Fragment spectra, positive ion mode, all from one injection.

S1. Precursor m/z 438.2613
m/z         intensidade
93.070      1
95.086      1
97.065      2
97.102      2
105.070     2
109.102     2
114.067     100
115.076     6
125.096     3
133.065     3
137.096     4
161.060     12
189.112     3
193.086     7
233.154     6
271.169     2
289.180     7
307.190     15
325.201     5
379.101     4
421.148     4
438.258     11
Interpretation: Fragments with one fitting formula: 115.076 C6H11O2+, 114.067 C4H8N3O+. Formula: undetermined. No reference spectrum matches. Observed at 4.9 min.

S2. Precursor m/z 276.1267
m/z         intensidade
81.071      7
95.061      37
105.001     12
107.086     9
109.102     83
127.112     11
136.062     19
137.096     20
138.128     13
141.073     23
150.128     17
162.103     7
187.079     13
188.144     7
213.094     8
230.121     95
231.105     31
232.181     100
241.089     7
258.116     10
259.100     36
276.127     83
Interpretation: Likely formula C12H21NO4S ([M+H]+, ion C12H22NO4S+). Likely class: Carboxylic acids and derivatives. Observed at 4.9 min.
Annotated peaks: m/z 276.127 C12H22NO4S+ (precursor); m/z 259.100 C12H19O4S+; m/z 258.116 C12H20NO3S+; m/z 241.089 C12H17O3S+; m/z 231.105 C11H19O3S+; m/z 230.121 C11H20NO2S+; m/z 213.094 C11H17O2S+; m/z 187.079 C9H15O2S+; m/z 150.128 C10H16N+; m/z 141.073 C8H13S+; m/z 138.128 C9H16N+; m/z 137.096 C9H13O+; m/z 127.112 C8H15O+; m/z 109.102 C8H13+; m/z 107.086 C8H11+; m/z 105.001 C3H5O2S+; m/z 81.071 C6H9+

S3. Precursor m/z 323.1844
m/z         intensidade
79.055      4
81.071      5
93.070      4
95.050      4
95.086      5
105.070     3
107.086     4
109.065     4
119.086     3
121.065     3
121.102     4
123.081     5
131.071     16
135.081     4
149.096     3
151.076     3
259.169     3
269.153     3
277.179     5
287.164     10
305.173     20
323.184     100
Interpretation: Mass differences fit 2 H2O to 287.164, CH2O2 to 277.179, 3 H2O to 269.153, CH2O2 + H2O to 259.169. Fragments with one fitting formula: 149.096 C10H13O+, 135.081 C9H11O+, 131.071 C6H11O3+, 123.081 C8H11O+, 121.102 C9H13+, 121.065 C8H9O+, 119.086 C9H11+, 109.065 C7H9O+, 107.086 C8H11+, 105.070 C8H9+, 95.086 C7H11+, 95.050 C6H7O+, 93.070 C7H9+, 81.071 C6H9+, 79.055 C6H7+. Formula: undetermined. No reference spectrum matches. Observed at 5.0 min.

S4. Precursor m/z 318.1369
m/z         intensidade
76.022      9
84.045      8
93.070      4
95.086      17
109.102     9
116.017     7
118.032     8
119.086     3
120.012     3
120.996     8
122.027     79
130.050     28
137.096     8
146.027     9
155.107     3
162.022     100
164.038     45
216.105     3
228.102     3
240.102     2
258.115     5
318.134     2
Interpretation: Ion formula probably C14H24NO5S+. Observed at 4.9 min.
Annotated peaks: m/z 164.038 C5H10NO3S+; m/z 162.022 C5H8NO3S+; m/z 146.027 C5H8NO2S+; m/z 137.096 C9H13O+; m/z 130.050 C5H8NO3+; m/z 122.027 C3H8NO2S+; m/z 120.996 C3H5O3S+; m/z 118.032 C4H8NOS+; m/z 116.017 C4H6NOS+; m/z 109.102 C8H13+; m/z 95.086 C7H11+; m/z 84.045 C4H6NO+; m/z 76.022 C2H6NS+

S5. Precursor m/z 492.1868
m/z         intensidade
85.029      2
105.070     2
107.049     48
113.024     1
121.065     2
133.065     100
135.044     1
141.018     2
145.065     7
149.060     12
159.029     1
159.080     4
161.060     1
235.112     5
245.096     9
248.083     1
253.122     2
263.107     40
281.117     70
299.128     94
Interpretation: [M+NH4]+ of C24H26O10; a weak lead is Enterolactone 3''-glucuronide, O=C1OCC(Cc2cccc(OC3OC(C(=O)O)C(O)C(O)C3O)c2)C1Cc1cccc(O)c1 or something close to it. Likely class: Lignan glycosides. Observed at 5.0 min.
Structure candidates for C24H26O10 [M+NH4]+, most likely first: Enterolactone 3''-glucuronide, O=C1OCC(Cc2cccc(OC3OC(C(=O)O)C(O)C(O)C3O)c2)C1Cc1cccc(O)c1: 0.26; Enterolactone 3'-glucuronide, O=C1OCC(Cc2cccc(O)c2)C1Cc1cccc(OC2OC(C(=O)O)C(O)C(O)C2O)c1: 0.24; other: 0.50
Annotated peaks: m/z 299.128 C18H19O4+; m/z 281.117 C18H17O3+; m/z 263.107 C18H15O2+; m/z 245.096 C18H13O+; m/z 235.112 C17H15O+; m/z 159.080 C11H11O+; m/z 149.060 C9H9O2+; m/z 145.065 C10H9O+; m/z 133.065 C9H9O+; m/z 107.049 C7H7O+

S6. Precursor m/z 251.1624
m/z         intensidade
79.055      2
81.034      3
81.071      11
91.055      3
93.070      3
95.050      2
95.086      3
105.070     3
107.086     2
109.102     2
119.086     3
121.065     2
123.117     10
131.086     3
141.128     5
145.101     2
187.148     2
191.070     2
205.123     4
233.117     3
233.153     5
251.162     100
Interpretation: Mass differences fit H2O to 233.153. Fragments with one fitting formula: 145.101 C11H13+, 141.128 C9H17O+, 131.086 C10H11+, 123.117 C9H15+, 109.102 C8H13+, 95.086 C7H11+, 81.071 C6H9+. Formula: undetermined. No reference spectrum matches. Observed at 5.0 min.

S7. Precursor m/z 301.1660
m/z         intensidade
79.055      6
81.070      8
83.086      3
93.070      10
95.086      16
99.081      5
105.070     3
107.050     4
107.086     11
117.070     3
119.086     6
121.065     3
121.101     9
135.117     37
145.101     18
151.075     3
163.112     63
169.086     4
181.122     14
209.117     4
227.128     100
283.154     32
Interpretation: Likely formula C15H24O6 ([M+H]+, ion C15H25O6+). Observed at 5.2 min.
Annotated peaks: m/z 283.154 C15H23O5+; m/z 227.128 C12H19O4+; m/z 181.122 C11H17O2+; m/z 163.112 C11H15O+; m/z 145.101 C11H13+; m/z 135.117 C10H15+; m/z 121.101 C9H13+; m/z 119.086 C9H11+; m/z 107.086 C8H11+; m/z 107.050 C7H7O+; m/z 99.081 C6H11O+; m/z 95.086 C7H11+; m/z 93.070 C7H9+; m/z 81.070 C6H9+; m/z 79.055 C6H7+

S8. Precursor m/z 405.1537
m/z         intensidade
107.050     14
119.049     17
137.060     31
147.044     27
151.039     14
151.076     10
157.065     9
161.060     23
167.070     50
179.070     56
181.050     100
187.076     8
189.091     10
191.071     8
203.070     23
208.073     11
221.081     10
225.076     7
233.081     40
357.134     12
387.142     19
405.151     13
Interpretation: Likely formula C21H24O8 ([M+H]+, ion C21H25O8+). Observed at 4.9 min.
Structure candidates for C21H24O8 [M+H]+, most likely first: COc1cc(C=CCO)ccc1OC(CO)C(=O)c1cc(OC)c(O)c(OC)c1 (in silico): 0.10; Nitidanin, COc1cc(C2Oc3cc(C=CCO)cc(OC)c3OC2CO)cc(OC)c1O: 0.07; COc1cc(O)cc(C2OCC3(O)C(c4cc(OC)c(O)c(OC)c4)OCC23)c1: 0.05; other: 0.78
Annotated peaks: m/z 405.151 C21H25O8+ (precursor); m/z 357.134 C20H21O6+; m/z 233.081 C13H13O4+; m/z 225.076 C11H13O5+; m/z 221.081 C12H13O4+; m/z 208.073 C11H12O4+•; m/z 203.070 C12H11O3+; m/z 191.071 C11H11O3+; m/z 189.091 C12H13O2+; m/z 187.076 C12H11O2+; m/z 181.050 C9H9O4+; m/z 179.070 C10H11O3+; m/z 167.070 C9H11O3+; m/z 161.060 C10H9O2+; m/z 157.065 C11H9O+; m/z 151.076 C9H11O2+; m/z 151.039 C8H7O3+; m/z 147.044 C9H7O2+; m/z 137.060 C8H9O2+; m/z 119.049 C8H7O+; m/z 107.050 C7H7O+

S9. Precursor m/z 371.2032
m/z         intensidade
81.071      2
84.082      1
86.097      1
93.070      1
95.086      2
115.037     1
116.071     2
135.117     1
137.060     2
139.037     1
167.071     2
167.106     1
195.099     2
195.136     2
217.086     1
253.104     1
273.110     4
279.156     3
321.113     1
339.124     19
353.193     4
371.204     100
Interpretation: Mass differences fit H2O to 353.193. Fragments with one fitting formula: 135.117 C10H15+, 116.071 C5H10NO2+, 95.086 C7H11+, 93.070 C7H9+, 86.097 C5H12N+, 84.082 C5H10N+, 81.071 C6H9+. Formula: undetermined. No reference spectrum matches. Observed at 4.9 min.

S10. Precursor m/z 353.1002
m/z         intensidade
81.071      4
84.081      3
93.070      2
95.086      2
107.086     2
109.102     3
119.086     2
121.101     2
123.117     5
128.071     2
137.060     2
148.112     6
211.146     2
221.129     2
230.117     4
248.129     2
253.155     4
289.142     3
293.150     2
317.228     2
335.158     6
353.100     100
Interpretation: Fragments with one fitting formula: 148.112 C10H14N+, 128.071 C6H10NO2+, 123.117 C9H15+, 121.101 C9H13+, 119.086 C9H11+, 109.102 C8H13+, 107.086 C8H11+, 95.086 C7H11+, 93.070 C7H9+, 84.081 C5H10N+, 81.071 C6H9+. Often a marker: 84.081 (lysine or pipecolate immonium); isomers are possible. Formula: undetermined. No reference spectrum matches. Observed at 4.9 min.

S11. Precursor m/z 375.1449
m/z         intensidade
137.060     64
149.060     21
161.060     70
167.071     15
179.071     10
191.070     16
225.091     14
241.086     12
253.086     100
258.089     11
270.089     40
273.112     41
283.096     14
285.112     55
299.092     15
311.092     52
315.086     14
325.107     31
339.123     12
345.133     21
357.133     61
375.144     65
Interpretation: [M+H]+ of C20H22O7; a weak lead is COc1cc(C2Oc3c(OC)cc(C(=O)CCO)cc3C2CO)ccc1O or something close to it. Observed at 4.7 min.
Structure candidates for C20H22O7 [M+H]+, most likely first: COc1cc(C2Oc3c(OC)cc(C(=O)CCO)cc3C2CO)ccc1O: 0.36; other: 0.64
Annotated peaks: m/z 375.144 C20H23O7+ (precursor); m/z 357.133 C20H21O6+; m/z 345.133 C19H21O6+; m/z 339.123 C20H19O5+; m/z 325.107 C19H17O5+; m/z 315.086 C17H15O6+; m/z 311.092 C18H15O5+; m/z 299.092 C17H15O5+; m/z 285.112 C17H17O4+; m/z 283.096 C17H15O4+; m/z 273.112 C16H17O4+; m/z 270.089 C16H14O4+•; m/z 258.089 C15H14O4+•; m/z 253.086 C16H13O3+; m/z 241.086 C15H13O3+; m/z 225.091 C15H13O2+; m/z 191.070 C11H11O3+; m/z 179.071 C10H11O3+; m/z 167.071 C9H11O3+; m/z 161.060 C10H9O2+; m/z 149.060 C9H9O2+; m/z 137.060 C8H9O2+

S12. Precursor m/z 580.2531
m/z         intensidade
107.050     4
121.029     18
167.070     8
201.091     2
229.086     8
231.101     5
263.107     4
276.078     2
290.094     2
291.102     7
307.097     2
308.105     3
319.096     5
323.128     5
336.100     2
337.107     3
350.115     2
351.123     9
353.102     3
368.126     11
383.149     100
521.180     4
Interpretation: Ranked ion formulas (unconfirmed): C30H39NNaO9+ (score 0.12, explains 100%). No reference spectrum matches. Observed at 4.8 min.

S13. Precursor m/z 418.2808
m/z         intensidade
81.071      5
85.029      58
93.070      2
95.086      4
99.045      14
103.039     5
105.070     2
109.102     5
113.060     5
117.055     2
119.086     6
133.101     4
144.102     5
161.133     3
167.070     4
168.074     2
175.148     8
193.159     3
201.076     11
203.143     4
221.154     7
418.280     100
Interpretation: Ion formula probably C21H40NO7+. A better scan would help confirm this. Observed at 4.7 min.
Annotated peaks: m/z 418.280 C21H40NO7+ (precursor); m/z 221.154 C14H21O2+; m/z 203.143 C14H19O+; m/z 201.076 C9H13O5+; m/z 193.159 C13H21O+; m/z 175.148 C13H19+; m/z 167.070 C9H11O3+; m/z 161.133 C12H17+; m/z 144.102 C7H14NO2+; m/z 133.101 C10H13+; m/z 119.086 C9H11+; m/z 117.055 C5H9O3+; m/z 113.060 C6H9O2+; m/z 109.102 C8H13+; m/z 103.039 C4H7O3+; m/z 99.045 C5H7O2+; m/z 95.086 C7H11+; m/z 93.070 C7H9+; m/z 85.029 C4H5O2+; m/z 81.071 C6H9+

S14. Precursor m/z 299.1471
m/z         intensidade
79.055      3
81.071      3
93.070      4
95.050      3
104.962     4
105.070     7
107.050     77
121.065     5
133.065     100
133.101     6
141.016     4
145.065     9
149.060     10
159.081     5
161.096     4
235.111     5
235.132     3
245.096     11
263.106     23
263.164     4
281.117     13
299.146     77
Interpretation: Fragments with one fitting formula: 133.101 C10H13+, 107.050 C7H7O+, 105.070 C8H9+. Formula: undetermined. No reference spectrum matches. Observed at 5.0 min.

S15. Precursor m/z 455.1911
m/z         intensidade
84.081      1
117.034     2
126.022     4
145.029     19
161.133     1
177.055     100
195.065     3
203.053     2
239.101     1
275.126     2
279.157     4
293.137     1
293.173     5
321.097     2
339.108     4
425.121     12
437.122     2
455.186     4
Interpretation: Likely formula C22H30O10 ([M+H]+, ion C22H31O10+). Likely class: Cinnamic acids and derivatives. Observed at 5.0 min.
Structure candidates for C22H30O10 [M+H]+, most likely first: COc1cc(C=CC(=O)OCC2OC(OC3CCCCC3O)C(O)C(O)C2O)ccc1O (in silico): 0.17; other: 0.83
Annotated peaks: m/z 339.108 C16H19O8+; m/z 177.055 C10H9O3+; m/z 145.029 C9H5O2+

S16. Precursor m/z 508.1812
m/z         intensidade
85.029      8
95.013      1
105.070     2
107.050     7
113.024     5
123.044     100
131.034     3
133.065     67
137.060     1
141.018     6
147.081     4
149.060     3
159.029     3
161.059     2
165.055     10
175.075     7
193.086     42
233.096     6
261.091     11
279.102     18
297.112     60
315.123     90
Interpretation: Ranked ion formulas (unconfirmed): C24H30NO11+ (score 0.88, explains 100%). Top candidate: [M+NH4]+ of C24H26O11. Assuming C24H30NO11+: fragment formulas: 315.123 C18H19O5+, 297.112 C18H17O4+, 279.102 C18H15O3+, 261.091 C18H13O2+, 233.096 C17H13O+, 193.086 C11H13O3+, 175.075 C11H11O2+, 165.055 C9H9O3+, 147.081 C10H11O+, 141.018 C6H5O4+, 133.065 C9H9O+, 123.044 C7H7O2+, 113.024 C5H5O3+, 107.050 C7H7O+, 85.029 C4H5O2+. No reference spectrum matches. Observed at 4.8 min.

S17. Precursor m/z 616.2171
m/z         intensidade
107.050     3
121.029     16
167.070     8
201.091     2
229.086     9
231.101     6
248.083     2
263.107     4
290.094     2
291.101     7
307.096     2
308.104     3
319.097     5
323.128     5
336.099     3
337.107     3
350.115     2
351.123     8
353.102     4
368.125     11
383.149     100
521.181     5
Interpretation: Ranked ion formulas (unconfirmed): C34H34NO10+ (score 0.31, explains 100%). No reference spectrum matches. Observed at 5.0 min.

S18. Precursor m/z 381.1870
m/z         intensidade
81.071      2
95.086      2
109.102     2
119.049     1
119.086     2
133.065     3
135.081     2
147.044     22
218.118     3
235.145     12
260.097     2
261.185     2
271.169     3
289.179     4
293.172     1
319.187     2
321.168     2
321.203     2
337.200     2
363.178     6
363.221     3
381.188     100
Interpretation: Mass differences fit H2O to 363.178. Fragments with one fitting formula: 135.081 C9H11O+, 119.086 C9H11+, 109.102 C8H13+, 95.086 C7H11+. Formula: undetermined. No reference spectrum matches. Observed at 5.3 min.

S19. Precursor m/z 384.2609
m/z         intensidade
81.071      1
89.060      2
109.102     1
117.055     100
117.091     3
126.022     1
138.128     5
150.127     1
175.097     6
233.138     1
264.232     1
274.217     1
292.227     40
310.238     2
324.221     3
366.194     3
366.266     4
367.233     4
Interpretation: Fragments with one fitting formula: 117.055 C5H9O3+. Formula: undetermined. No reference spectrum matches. Observed at 5.1 min.

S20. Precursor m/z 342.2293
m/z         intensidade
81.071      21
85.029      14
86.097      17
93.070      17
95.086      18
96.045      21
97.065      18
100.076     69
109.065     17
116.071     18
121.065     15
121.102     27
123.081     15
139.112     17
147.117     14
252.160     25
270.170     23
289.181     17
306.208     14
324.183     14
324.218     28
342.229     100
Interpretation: Mass differences fit H2O to 324.218, 2 H2O to 306.208. Fragments with one fitting formula: 147.117 C11H15+, 139.112 C9H15O+, 123.081 C8H11O+, 121.102 C9H13+, 121.065 C8H9O+, 116.071 C5H10NO2+, 109.065 C7H9O+, 100.076 C5H10NO+, 97.065 C6H9O+, 96.045 C5H6NO+, 95.086 C7H11+, 93.070 C7H9+, 86.097 C5H12N+, 85.029 C4H5O2+, 81.071 C6H9+. Often a marker: 86.097 (leucine or isoleucine immonium); isomers are possible. Formula: undetermined. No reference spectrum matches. Observed at 4.9 min.

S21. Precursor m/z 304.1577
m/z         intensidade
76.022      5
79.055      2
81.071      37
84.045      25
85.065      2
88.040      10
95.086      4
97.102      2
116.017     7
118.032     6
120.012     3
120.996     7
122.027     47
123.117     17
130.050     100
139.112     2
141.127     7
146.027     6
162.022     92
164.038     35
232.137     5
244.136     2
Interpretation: Ranked ion formulas (unconfirmed): C14H26NO4S+ (score 0.88, explains 100%). Top candidate: [M+H]+ of C14H25NO4S. Assuming C14H26NO4S+: fragment formulas: 232.137 C11H22NO2S+, 164.038 C5H10NO3S+, 162.022 C5H8NO3S+, 146.027 C5H8NO2S+, 141.127 C9H17O+, 130.050 C5H8NO3+, 123.117 C9H15+, 122.027 C3H8NO2S+, 120.996 C3H5O3S+, 118.032 C4H8NOS+, 116.017 C4H6NOS+, 88.040 C3H6NO2+, 84.045 C4H6NO+, 81.071 C6H9+, 76.022 C2H6NS+. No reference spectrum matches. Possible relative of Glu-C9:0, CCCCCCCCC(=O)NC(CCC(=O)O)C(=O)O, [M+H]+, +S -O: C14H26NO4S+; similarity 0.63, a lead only. Observed at 4.8 min.

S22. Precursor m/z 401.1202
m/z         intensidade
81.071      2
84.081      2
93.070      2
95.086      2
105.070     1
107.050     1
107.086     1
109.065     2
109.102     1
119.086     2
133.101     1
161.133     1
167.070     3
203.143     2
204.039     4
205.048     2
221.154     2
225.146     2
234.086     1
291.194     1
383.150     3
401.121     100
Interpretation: Fragments with one fitting formula: 161.133 C12H17+, 133.101 C10H13+, 119.086 C9H11+, 109.102 C8H13+, 109.065 C7H9O+, 107.086 C8H11+, 107.050 C7H7O+, 105.070 C8H9+, 95.086 C7H11+, 93.070 C7H9+, 84.081 C5H10N+, 81.071 C6H9+. Often a marker: 84.081 (lysine or pipecolate immonium); isomers are possible. Formula: undetermined. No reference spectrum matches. Observed at 4.8 min.

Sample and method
Source: Mus musculus
MS platform: Q Exactive
Preparation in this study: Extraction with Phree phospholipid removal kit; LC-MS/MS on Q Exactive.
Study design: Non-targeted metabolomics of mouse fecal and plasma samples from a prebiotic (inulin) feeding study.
Treatment: inulin prebiotic
Extract: Phree phospholipid removal kit
Data set: Plasma and Fecal Samples
Tags: metabolomics, plasma
